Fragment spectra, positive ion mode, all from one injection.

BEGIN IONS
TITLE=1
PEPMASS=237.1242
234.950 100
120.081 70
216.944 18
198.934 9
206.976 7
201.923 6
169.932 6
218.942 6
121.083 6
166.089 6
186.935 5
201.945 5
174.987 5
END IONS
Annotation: Tentative composition C12H17N2O3+. A better scan would help confirm this. Much of the strong signal is not assigned to this ion. tR 2.1 min.

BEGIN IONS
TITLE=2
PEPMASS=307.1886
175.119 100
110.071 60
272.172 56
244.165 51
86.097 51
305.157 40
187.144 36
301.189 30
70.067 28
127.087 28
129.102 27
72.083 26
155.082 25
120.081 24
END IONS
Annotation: Small ions: 129.102 C6H13N2O+, 120.081 C8H10N+, 110.071 C5H8N3+. Possible markers: 120.081 (phenylalanine immonium), 110.071 (histidine immonium). No formula scored well. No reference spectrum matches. tR 2.9 min.

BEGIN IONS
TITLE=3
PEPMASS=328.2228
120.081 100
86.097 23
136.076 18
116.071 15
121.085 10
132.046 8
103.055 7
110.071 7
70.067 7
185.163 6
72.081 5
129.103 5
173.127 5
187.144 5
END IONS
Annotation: Likely formula C16H29N3O4 ([M+H]+, ion C16H30N3O4+). (p = 0.87). tR 3.0 min.
Peaks:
  72.081: C4H10N+
  86.097: C5H12N+
  103.055: C8H7+
  110.071: C5H8N3+
  116.071: C5H10NO2+
  120.081: C8H10N+
  129.103: C6H13N2O+
  136.076: C8H10NO+
  173.127: C8H17N2O2+
  187.144: C9H19N2O2+

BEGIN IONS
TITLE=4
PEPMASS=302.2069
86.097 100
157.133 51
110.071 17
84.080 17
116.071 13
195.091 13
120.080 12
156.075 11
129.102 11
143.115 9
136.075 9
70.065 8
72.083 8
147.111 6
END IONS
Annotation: The ion is C14H28N3O4+. A better scan would help confirm this. tR 3.0 min.

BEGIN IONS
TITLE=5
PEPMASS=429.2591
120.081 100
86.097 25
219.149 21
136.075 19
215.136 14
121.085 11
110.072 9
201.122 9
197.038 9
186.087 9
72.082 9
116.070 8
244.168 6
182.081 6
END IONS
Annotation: Small ions: 136.075 C8H10NO+, 120.081 C8H10N+. Possible markers: 136.075 (tyrosine immonium), 120.081 (phenylalanine immonium). No formula scored well. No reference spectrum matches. tR 3.4 min.

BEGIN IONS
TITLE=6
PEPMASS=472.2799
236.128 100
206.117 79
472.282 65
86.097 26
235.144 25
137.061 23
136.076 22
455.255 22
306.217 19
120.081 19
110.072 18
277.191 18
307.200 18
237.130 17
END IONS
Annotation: Tentative composition C26H38N3O5+. (p = 0.64). tR 3.5 min.
Peaks:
  86.097: C5H12N+
  120.081: C8H10N+
  136.076: C8H10NO+
  206.117: C12H16NO2+
  235.144: C13H19N2O2+
  236.128: C13H18NO3+
  277.191: C16H25N2O2+
  306.217: C17H28N3O2+
  307.200: C17H27N2O3+
  455.255: C26H35N2O5+ (NH3 lost)
  472.282: precursor
Structure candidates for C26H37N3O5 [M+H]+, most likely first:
  COc1cc(CCC(=O)NCCCN(CCCCN)C(=O)CCc2ccc(O)cc2)ccc1O (in silico) 7%
  COc1cc(CCC(=O)NCCCCNCCCNC(=O)CCc2ccc(O)cc2)ccc1O (in silico) 3%
  other 90%

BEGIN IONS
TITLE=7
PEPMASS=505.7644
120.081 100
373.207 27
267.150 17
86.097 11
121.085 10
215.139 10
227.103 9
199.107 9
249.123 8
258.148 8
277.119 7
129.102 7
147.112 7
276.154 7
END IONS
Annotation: Small ions: 147.112 C6H15N2O2+, 129.102 C6H13N2O+, 120.081 C8H10N+. Possible markers: 120.081 (phenylalanine immonium). No formula scored well. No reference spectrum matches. tR 3.7 min.

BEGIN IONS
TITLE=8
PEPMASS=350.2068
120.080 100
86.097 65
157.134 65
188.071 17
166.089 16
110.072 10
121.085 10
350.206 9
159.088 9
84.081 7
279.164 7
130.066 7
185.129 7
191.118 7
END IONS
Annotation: [M+H]+ of C18H27N3O4; a weak lead is Ala-Leu-Phe, CC(C)CC(NC(=O)C(C)N)C(=O)NC(Cc1ccccc1)C(=O)O or something close to it. Likely class: Polypeptides. (p = 0.53). tR 3.7 min.
Peaks:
  84.081: C5H10N+
  110.072: C5H8N3+
  120.080: C8H10N+
  130.066: C9H8N+
  157.134: C8H17N2O+
  185.129: C9H17N2O2+
  188.071: C11H10NO2+
  191.118: C11H15N2O+
  350.206: precursor
Structure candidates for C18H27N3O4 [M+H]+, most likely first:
  Ala-Leu-Phe, CC(C)CC(NC(=O)C(C)N)C(=O)NC(Cc1ccccc1)C(=O)O 40%
  Ala-Ile-Phe, CCC(C)C(NC(=O)C(C)N)C(=O)NC(Cc1ccccc1)C(=O)O 4%
  Ala-Phe-Leu, CC(C)CC(NC(=O)C(Cc1ccccc1)NC(=O)C(C)N)C(=O)O 3%
  other 53%

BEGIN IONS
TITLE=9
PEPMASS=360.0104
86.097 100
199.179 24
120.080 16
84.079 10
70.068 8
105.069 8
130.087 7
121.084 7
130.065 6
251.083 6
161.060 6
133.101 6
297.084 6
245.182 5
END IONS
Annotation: Small ions: 133.101 C10H13+, 130.065 C9H8N+, 120.080 C8H10N+. Possible markers: 120.080 (phenylalanine immonium). No formula scored well. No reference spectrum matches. tR 3.8 min.

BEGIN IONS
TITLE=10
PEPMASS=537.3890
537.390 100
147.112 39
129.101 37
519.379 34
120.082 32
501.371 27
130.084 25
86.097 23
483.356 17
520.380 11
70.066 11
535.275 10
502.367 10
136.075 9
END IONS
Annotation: Tentative composition C30H53N2O6+. A better scan would help confirm this. tR 4.2 min.

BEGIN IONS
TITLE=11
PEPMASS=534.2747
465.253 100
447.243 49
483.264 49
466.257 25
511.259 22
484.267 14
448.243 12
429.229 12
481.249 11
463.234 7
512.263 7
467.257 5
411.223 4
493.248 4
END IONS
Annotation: No formula scored well. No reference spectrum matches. tR 5.2 min.

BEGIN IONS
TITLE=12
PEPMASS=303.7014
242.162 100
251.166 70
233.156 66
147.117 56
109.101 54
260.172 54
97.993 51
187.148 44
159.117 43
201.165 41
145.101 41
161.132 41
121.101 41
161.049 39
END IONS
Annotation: No formula scored well. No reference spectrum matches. tR 7.7 min.

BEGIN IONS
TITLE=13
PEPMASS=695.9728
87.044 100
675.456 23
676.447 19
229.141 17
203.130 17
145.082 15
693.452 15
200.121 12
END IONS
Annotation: Small ions: 87.044 C4H7O2+. No formula scored well. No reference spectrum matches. tR 9.6 min.

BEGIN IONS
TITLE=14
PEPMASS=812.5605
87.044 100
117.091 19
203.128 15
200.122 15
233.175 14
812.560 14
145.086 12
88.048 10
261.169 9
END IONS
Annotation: Small ions: 117.091 C6H13O2+, 87.044 C4H7O2+. No formula scored well. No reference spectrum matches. tR 10.3 min.

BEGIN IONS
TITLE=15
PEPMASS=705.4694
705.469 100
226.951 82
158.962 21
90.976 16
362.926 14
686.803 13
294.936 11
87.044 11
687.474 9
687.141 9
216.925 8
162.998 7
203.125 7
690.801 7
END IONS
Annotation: Small ions: 87.044 C4H7O2+. No formula scored well. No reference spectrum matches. tR 12.0 min.

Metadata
Sample origin: Mus musculus
Mass spectrometer: maXis
Preparation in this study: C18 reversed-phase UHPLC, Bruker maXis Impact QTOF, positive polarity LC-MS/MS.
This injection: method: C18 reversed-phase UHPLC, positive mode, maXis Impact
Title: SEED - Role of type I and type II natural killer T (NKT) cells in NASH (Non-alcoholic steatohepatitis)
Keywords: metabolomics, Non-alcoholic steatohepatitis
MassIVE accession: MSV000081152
